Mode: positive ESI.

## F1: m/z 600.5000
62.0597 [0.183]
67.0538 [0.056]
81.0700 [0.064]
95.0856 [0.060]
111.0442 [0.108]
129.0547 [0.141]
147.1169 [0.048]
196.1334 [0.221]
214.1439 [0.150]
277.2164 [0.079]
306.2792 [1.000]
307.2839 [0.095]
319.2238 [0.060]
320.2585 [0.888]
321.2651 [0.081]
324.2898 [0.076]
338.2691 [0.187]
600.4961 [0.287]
By mass alone: 129.0547 C6H9O3+, 111.0442 C6H7O2+, 95.0856 C7H11+, 81.0700 C6H9+, 67.0538 C5H7+, 62.0597 C2H8NO+. Formula candidates: C38H66NO4+ (89% of fragment height). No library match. Retention time: 9.9 min.

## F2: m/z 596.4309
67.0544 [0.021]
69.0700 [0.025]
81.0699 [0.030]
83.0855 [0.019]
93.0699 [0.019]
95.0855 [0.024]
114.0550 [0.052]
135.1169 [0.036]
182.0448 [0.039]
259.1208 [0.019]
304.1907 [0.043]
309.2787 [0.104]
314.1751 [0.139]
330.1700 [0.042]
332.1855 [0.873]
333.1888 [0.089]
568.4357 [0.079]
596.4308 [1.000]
C37H58NO5+; most likely C37H57NO5 as [M+H]+. No structure assigned. Estimated probability 0.76. Retention time: 10.0 min.
Peaks:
- 114.0550 C5H8NO2+
- 135.1169 C10H15+
- 182.0448 C8H8NO4+
- 304.1907 C18H26NO3+
- 309.2787 C20H37O2+
- 314.1751 C19H24NO3+
- 330.1700 C19H24NO4+
- 332.1855 C19H26NO4+
- 568.4357 C36H58NO4+ (loss of CO)
- 596.4308 C37H58NO5+ precursor
Candidates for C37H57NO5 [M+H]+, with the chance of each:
- CCCCCCCCC=CCCCCCCCC(=O)OCCNc1cc(C2C(C)C=CC3CCCCC32)oc(=O)c1C=O (in silico): 0.09
- CCCCCCCCC=CCCCCCCCC(=O)OCCNC=C1C(=O)C=C(C2C(C)C=CC3CCCCC32)OC1=O (in silico): 0.04
- not listed: 0.87

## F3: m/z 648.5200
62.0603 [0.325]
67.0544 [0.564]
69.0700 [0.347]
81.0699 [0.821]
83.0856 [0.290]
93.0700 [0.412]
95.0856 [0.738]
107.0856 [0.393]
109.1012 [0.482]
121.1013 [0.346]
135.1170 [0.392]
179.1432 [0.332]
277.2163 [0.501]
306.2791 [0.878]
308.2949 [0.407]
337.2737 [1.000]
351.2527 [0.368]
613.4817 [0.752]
Ion formula probably C39H70NO6+. Estimated probability 0.85. Retention time: 10.0 min.
Peaks:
- 67.0544 C5H7+
- 69.0700 C5H9+
- 81.0699 C6H9+
- 83.0856 C6H11+
- 93.0700 C7H9+
- 95.0856 C7H11+
- 107.0856 C8H11+
- 109.1012 C8H13+
- 135.1170 C10H15+
- 179.1432 C12H19O+
- 277.2163 C18H29O2+
- 306.2791 C20H36NO+
- 308.2949 C20H38NO+
- 337.2737 C21H37O3+
- 351.2527 C21H35O4+
- 613.4817 C39H65O5+ (loss of H2O + NH3)

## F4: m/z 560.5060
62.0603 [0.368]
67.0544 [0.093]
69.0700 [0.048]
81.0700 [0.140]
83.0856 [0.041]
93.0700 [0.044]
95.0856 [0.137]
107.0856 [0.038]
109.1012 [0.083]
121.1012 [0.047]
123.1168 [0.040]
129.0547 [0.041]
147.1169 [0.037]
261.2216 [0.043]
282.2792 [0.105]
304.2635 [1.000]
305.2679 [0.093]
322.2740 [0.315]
Ion formula probably C36H66NO3+. A better scan would help confirm this. Estimated probability 0.60. Retention time: 10.0 min.
Peaks:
- 62.0603 C2H8NO+
- 67.0544 C5H7+
- 69.0700 C5H9+
- 81.0700 C6H9+
- 83.0856 C6H11+
- 93.0700 C7H9+
- 95.0856 C7H11+
- 109.1012 C8H13+
- 129.0547 C6H9O3+
- 261.2216 C18H29O+
- 282.2792 C18H36NO+
- 304.2635 C20H34NO+
- 322.2740 C20H36NO2+

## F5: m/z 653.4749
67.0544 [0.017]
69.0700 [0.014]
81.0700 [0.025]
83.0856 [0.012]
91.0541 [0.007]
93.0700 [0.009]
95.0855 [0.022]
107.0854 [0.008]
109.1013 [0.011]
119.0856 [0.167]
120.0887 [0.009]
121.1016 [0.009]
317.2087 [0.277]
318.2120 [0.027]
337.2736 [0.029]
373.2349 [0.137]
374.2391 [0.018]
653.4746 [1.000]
Ion formula probably C39H66NaO6+. Retention time: 10.0 min.
Peaks:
- 67.0544 C5H7+
- 69.0700 C5H9+
- 81.0700 C6H9+
- 83.0856 C6H11+
- 95.0855 C7H11+
- 109.1013 C8H13+
- 119.0856 C9H11+
- 317.2087 C18H30NaO3+
- 337.2736 C21H37O3+
- 373.2349 C21H34NaO4+
- 653.4746 C39H66NaO6+ precursor

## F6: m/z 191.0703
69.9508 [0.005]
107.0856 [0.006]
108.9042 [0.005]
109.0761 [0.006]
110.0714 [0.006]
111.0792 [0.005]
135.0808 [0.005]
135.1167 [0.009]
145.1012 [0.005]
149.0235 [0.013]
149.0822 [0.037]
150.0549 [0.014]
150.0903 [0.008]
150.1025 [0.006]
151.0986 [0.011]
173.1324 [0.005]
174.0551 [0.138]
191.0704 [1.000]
Ion formula C11H11O3+; adduct and structure open. A better scan would help confirm this. Retention time: 9.8 min.

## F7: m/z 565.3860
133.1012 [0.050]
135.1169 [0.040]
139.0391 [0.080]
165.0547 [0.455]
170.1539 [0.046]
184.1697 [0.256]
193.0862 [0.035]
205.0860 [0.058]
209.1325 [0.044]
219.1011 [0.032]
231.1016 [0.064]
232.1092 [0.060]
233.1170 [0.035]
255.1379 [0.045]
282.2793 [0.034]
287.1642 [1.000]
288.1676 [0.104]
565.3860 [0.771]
Ion formula probably C34H54NaO5+. Another ion of the same compound would help confirm this. Estimated probability 0.50. Retention time: 10.0 min.
Peaks:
- 133.1012 C10H13+
- 135.1169 C10H15+
- 139.0391 C7H7O3+
- 165.0547 C9H9O3+
- 205.0860 C12H13O3+
- 209.1325 C16H17+
- 231.1016 C14H15O3+
- 255.1379 C17H19O2+
- 287.1642 C18H23O3+
- 565.3860 C34H54NaO5+ precursor

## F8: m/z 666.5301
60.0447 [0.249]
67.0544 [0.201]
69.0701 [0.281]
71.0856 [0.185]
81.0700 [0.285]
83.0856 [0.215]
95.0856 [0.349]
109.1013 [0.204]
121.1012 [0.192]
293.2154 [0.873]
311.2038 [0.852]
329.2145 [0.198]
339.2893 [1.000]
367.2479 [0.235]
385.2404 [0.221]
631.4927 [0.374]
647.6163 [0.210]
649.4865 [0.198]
Ion formula probably C39H72NO7+. A better scan would help confirm this. Estimated probability 0.69. Retention time: 9.9 min.
Peaks:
- 67.0544 C5H7+
- 69.0701 C5H9+
- 71.0856 C5H11+
- 81.0700 C6H9+
- 83.0856 C6H11+
- 95.0856 C7H11+
- 109.1013 C8H13+
- 329.2145 C24H27N+•
- 339.2893 C21H39O3+
- 367.2479 C21H35O5+
- 631.4927 C39H67O6+ (loss of H2O + NH3)

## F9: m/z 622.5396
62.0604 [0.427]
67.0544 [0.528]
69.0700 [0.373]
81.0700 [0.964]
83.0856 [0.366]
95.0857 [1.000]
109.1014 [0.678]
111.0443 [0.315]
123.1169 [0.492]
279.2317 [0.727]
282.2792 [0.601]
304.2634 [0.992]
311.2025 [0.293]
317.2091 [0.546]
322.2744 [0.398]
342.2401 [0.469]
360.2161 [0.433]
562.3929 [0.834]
Ion formula probably C38H72NO5+. A better scan would help confirm this. Estimated probability 0.74. Retention time: 10.0 min.
Peaks:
- 67.0544 C5H7+
- 69.0700 C5H9+
- 81.0700 C6H9+
- 83.0856 C6H11+
- 95.0857 C7H11+
- 109.1014 C8H13+
- 111.0443 C6H7O2+
- 123.1169 C9H15+
- 279.2317 C18H31O2+
- 282.2792 C18H36NO+
- 304.2634 C20H34NO+
- 322.2744 C20H36NO2+

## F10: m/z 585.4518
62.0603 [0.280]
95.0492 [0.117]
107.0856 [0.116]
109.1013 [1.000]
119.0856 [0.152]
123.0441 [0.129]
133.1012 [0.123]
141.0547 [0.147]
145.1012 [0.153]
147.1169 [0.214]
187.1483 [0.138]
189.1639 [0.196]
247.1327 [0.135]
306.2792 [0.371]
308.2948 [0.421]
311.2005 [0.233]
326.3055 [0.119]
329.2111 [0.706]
C37H61O5+; most likely C37H60O5 as [M+H]+. No structure assigned. Estimated probability 0.76. Retention time: 9.9 min.
Peaks:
- 95.0492 C6H7O+
- 107.0856 C8H11+
- 109.1013 C8H13+
- 119.0856 C9H11+
- 123.0441 C7H7O2+
- 133.1012 C10H13+
- 141.0547 C7H9O3+
- 145.1012 C11H13+
- 147.1169 C11H15+
- 187.1483 C14H19+
- 189.1639 C14H21+
- 247.1327 C15H19O3+
- 311.2005 C21H27O2+
- 329.2111 C21H29O3+

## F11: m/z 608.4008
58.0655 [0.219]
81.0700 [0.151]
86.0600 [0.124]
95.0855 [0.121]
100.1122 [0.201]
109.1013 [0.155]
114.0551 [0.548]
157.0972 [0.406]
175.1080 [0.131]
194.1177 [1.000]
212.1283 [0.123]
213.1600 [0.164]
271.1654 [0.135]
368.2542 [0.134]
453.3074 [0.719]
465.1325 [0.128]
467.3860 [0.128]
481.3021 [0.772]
By mass alone: 157.0972 C7H13N2O2+, 114.0551 C5H8NO2+, 109.1013 C8H13+, 100.1122 C6H14N+, 95.0855 C7H11+, 86.0600 C4H8NO+, 81.0700 C6H9+, 58.0655 C3H8N+. Formula candidates: C31H54N5O7+ (93% of fragment height). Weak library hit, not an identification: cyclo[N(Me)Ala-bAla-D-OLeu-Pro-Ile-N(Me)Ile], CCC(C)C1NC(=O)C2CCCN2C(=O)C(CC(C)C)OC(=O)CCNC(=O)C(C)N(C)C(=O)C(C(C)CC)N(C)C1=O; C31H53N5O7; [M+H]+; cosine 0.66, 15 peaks. Retention time: 9.9 min.

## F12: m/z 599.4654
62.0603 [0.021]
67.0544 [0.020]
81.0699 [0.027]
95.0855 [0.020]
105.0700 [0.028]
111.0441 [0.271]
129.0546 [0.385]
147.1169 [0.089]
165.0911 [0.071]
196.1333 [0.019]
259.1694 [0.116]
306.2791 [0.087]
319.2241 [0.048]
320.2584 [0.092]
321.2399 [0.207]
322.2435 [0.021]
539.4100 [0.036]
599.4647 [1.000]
Ion formula probably C36H64NaO5+. Retention time: 10.0 min.
Peaks:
- 67.0544 C5H7+
- 81.0699 C6H9+
- 95.0855 C7H11+
- 105.0700 C8H9+
- 111.0441 C6H7O2+
- 129.0546 C6H9O3+
- 147.1169 C11H15+
- 165.0911 C10H13O2+
- 259.1694 C17H23O2+
- 319.2241 C18H32NaO3+
- 321.2399 C18H34NaO3+
- 599.4647 C36H64NaO5+ precursor

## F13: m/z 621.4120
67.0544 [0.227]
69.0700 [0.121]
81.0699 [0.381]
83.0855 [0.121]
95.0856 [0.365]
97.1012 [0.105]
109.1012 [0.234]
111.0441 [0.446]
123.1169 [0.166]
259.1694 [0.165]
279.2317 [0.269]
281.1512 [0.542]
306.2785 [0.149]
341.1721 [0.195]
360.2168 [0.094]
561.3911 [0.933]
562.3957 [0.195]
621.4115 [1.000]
Ion formula probably C37H58NaO6+. Another ion of the same compound would help confirm this. Estimated probability 0.57. Retention time: 10.0 min.
Peaks:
- 67.0544 C5H7+
- 69.0700 C5H9+
- 81.0699 C6H9+
- 83.0855 C6H11+
- 95.0856 C7H11+
- 97.1012 C7H13+
- 109.1012 C8H13+
- 111.0441 C6H7O2+
- 123.1169 C9H15+
- 259.1694 C17H23O2+
- 279.2317 C18H31O2+
- 281.1512 C17H22NaO2+
- 341.1721 C19H26NaO4+
- 561.3911 C35H54NaO4+ (loss of C2H4O2)
- 621.4115 C37H58NaO6+ precursor

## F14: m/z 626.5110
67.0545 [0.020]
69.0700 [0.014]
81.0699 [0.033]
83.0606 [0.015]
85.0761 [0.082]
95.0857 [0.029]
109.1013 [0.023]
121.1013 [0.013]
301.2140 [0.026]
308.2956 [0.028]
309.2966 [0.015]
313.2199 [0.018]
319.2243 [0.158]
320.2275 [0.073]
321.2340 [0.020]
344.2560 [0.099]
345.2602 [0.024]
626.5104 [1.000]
By mass alone: 109.1013 C8H13+, 95.0857 C7H11+, 85.0761 C4H9N2+, 83.0606 C4H7N2+, 81.0699 C6H9+, 69.0700 C5H9+, 67.0545 C5H7+. No formula scored well. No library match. Retention time: 10.0 min.

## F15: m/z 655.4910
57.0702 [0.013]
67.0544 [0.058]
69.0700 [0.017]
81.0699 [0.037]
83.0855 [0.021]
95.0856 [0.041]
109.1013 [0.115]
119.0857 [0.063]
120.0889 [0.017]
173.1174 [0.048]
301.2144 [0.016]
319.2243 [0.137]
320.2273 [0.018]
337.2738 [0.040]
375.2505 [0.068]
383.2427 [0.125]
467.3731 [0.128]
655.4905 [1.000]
Ion formula probably C39H68NaO6+. Retention time: 9.8 min.
Peaks:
- 57.0702 C4H9+
- 67.0544 C5H7+
- 69.0700 C5H9+
- 81.0699 C6H9+
- 83.0855 C6H11+
- 95.0856 C7H11+
- 109.1013 C8H13+
- 119.0857 C9H11+
- 173.1174 C9H17O3+
- 301.2144 C18H30NaO2+
- 319.2243 C18H32NaO3+
- 337.2738 C21H37O3+
- 375.2505 C21H36NaO4+
- 383.2427 C21H35O6+
- 467.3731 C28H51O5+
- 655.4905 C39H68NaO6+ precursor

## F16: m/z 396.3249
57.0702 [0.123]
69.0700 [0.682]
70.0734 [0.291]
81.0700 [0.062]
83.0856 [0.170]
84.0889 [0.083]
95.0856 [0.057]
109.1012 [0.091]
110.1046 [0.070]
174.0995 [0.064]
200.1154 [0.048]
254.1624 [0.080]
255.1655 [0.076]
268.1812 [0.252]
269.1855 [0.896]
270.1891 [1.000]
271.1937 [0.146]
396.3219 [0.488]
By mass alone: 109.1012 C8H13+, 95.0856 C7H11+, 83.0856 C6H11+, 81.0700 C6H9+, 69.0700 C5H9+, 57.0702 C4H9+. No formula scored well. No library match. Retention time: 9.9 min.

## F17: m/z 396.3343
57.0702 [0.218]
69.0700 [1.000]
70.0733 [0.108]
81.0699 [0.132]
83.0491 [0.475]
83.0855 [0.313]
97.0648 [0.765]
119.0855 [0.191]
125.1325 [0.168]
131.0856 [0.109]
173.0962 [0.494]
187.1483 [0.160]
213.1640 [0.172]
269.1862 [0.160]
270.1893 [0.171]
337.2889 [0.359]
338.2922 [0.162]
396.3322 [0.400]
By mass alone: 131.0856 C10H11+, 125.1325 C9H17+, 119.0855 C9H11+, 97.0648 C6H9O+, 83.0855 C6H11+, 83.0491 C5H7O+, 81.0699 C6H9+, 69.0700 C5H9+, 57.0702 C4H9+. No formula scored well. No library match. Retention time: 10.0 min.

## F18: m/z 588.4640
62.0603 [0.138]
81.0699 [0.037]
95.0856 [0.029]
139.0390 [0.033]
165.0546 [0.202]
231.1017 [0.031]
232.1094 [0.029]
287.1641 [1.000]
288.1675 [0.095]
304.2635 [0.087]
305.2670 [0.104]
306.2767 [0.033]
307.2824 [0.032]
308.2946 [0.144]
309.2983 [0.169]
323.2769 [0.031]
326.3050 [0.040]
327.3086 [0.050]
C36H62NO5+; most likely C36H58O5 as [M+NH4]+. No structure assigned. Estimated probability 0.87. Retention time: 10.0 min.
Peaks:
- 165.0546 C9H9O3+
- 287.1641 C18H23O3+
- 304.2635 C20H34NO+
- 308.2946 C20H38NO+

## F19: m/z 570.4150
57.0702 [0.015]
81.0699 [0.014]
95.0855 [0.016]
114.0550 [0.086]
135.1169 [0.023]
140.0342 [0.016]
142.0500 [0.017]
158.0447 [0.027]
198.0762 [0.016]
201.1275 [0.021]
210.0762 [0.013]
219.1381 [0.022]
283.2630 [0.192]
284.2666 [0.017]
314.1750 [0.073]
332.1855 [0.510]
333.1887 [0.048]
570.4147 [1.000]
C35H56NO5+; most likely C35H55NO5 as [M+H]+. No structure assigned. Estimated probability 0.80. Retention time: 10.0 min.
Peaks:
- 114.0550 C5H8NO2+
- 135.1169 C10H15+
- 158.0447 C6H8NO4+
- 201.1275 C14H17O+
- 219.1381 C14H19O2+
- 283.2630 C18H35O2+
- 314.1750 C19H24NO3+
- 332.1855 C19H26NO4+
- 570.4147 C35H56NO5+ precursor
Candidates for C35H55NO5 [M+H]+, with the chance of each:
- CCCCCCCCCCCCCCCC(=O)OCCNc1cc(C2C(C)C=CC3CCCCC32)oc(=O)c1C=O (in silico): 0.09
- CCCCCCCCCCCCCCCC(=O)OCCNC=C1C(=O)C=C(C2C(C)C=CC3CCCCC32)OC1=O (in silico): 0.04
- not listed: 0.87

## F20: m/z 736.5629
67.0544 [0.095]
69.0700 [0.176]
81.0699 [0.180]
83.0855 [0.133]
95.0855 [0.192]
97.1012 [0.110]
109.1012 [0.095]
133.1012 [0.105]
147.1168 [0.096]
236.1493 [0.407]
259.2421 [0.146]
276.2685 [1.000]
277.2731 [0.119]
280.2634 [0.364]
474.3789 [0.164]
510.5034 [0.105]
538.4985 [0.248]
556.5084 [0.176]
By mass alone: 147.1168 C11H15+, 133.1012 C10H13+, 109.1012 C8H13+, 97.1012 C7H13+, 95.0855 C7H11+, 83.0855 C6H11+, 81.0699 C6H9+, 69.0700 C5H9+, 67.0544 C5H7+. Formula candidates: C43H79NO6P+ (96% of fragment height). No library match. Retention time: 10.0 min.

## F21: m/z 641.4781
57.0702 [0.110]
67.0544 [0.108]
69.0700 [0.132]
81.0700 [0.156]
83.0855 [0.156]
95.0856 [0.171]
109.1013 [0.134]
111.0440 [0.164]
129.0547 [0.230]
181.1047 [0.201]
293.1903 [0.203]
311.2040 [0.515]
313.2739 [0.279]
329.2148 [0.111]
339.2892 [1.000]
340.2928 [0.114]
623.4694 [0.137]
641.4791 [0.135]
Ion formula probably C40H65O6+. Another ion of the same compound would help confirm this. Estimated probability 0.70. Retention time: 9.9 min.
Peaks:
- 57.0702 C4H9+
- 67.0544 C5H7+
- 69.0700 C5H9+
- 81.0700 C6H9+
- 83.0855 C6H11+
- 95.0856 C7H11+
- 109.1013 C8H13+
- 111.0440 C6H7O2+
- 129.0547 C6H9O3+
- 293.1903 C21H25O+
- 313.2739 C19H37O3+
- 339.2892 C21H39O3+
- 623.4694 C40H63O5+ (loss of H2O)
- 641.4791 C40H65O6+ precursor

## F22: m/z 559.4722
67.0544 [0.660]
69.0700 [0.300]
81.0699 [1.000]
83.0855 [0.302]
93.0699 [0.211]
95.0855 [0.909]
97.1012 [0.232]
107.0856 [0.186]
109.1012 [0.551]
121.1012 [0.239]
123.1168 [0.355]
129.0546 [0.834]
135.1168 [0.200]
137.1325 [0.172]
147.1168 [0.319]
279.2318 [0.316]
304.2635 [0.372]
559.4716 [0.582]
Ion formula probably C36H63O4+. Estimated probability 0.82. Retention time: 10.0 min.
Peaks:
- 67.0544 C5H7+
- 69.0700 C5H9+
- 81.0699 C6H9+
- 83.0855 C6H11+
- 93.0699 C7H9+
- 95.0855 C7H11+
- 97.1012 C7H13+
- 107.0856 C8H11+
- 109.1012 C8H13+
- 123.1168 C9H15+
- 129.0546 C6H9O3+
- 135.1168 C10H15+
- 137.1325 C10H17+
- 147.1168 C11H15+
- 279.2318 C18H31O2+
- 559.4716 C36H63O4+ precursor

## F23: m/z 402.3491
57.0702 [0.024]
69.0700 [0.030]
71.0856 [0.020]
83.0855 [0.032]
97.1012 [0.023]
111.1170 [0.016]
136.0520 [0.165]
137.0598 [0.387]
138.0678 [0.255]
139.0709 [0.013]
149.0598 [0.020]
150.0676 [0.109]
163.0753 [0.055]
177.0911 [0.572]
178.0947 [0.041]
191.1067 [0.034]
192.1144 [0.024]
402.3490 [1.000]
By mass alone: 137.0598 C8H9O2+, 83.0855 C6H11+, 69.0700 C5H9+. No formula scored well. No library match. Retention time: 10.0 min.

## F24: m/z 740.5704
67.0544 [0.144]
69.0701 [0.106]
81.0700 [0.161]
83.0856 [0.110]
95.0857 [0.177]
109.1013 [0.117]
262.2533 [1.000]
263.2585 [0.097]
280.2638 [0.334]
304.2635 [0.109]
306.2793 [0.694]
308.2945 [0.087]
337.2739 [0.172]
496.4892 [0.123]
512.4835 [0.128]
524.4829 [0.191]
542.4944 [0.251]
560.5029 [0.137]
Likely the lipid HexCer 36:3;O3 (C42H77NO9, [M+H]+). Estimated probability 0.83. Retention time: 9.8 min.
Peaks:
- 67.0544 C5H7+
- 69.0701 C5H9+
- 81.0700 C6H9+
- 83.0856 C6H11+
- 95.0857 C7H11+
- 109.1013 C8H13+
- 262.2533 C18H32N+
- 280.2638 C18H34NO+
- 304.2635 C20H34NO+
- 306.2793 C20H36NO+
- 308.2945 C20H38NO+
- 337.2739 C21H37O3+
- 496.4892 C35H62N+
- 512.4835 C35H62NO+
- 542.4944 C36H64NO2+
- 560.5029 C36H66NO3+

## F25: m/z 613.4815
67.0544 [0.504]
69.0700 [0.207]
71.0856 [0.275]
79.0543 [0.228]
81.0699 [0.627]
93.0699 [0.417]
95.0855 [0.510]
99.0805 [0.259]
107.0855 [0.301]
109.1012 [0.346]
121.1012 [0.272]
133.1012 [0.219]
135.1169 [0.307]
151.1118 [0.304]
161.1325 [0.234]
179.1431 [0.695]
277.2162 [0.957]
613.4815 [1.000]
Ion formula probably C39H65O5+. Another ion of the same compound would help confirm this. Estimated probability 0.86. Retention time: 10.0 min.
Peaks:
- 67.0544 C5H7+
- 69.0700 C5H9+
- 71.0856 C5H11+
- 79.0543 C6H7+
- 81.0699 C6H9+
- 93.0699 C7H9+
- 95.0855 C7H11+
- 99.0805 C6H11O+
- 107.0855 C8H11+
- 109.1012 C8H13+
- 133.1012 C10H13+
- 135.1169 C10H15+
- 151.1118 C10H15O+
- 161.1325 C12H17+
- 179.1431 C12H19O+
- 277.2162 C18H29O2+
- 613.4815 C39H65O5+ precursor

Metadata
Source: Alternaria
Instrument: Q Exactive
Extract: ethyl acetate
Material: fungal culture extract
Method: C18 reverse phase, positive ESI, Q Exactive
Time: 3 weeks
Title: Chemical and Genetic Fungal Diversity
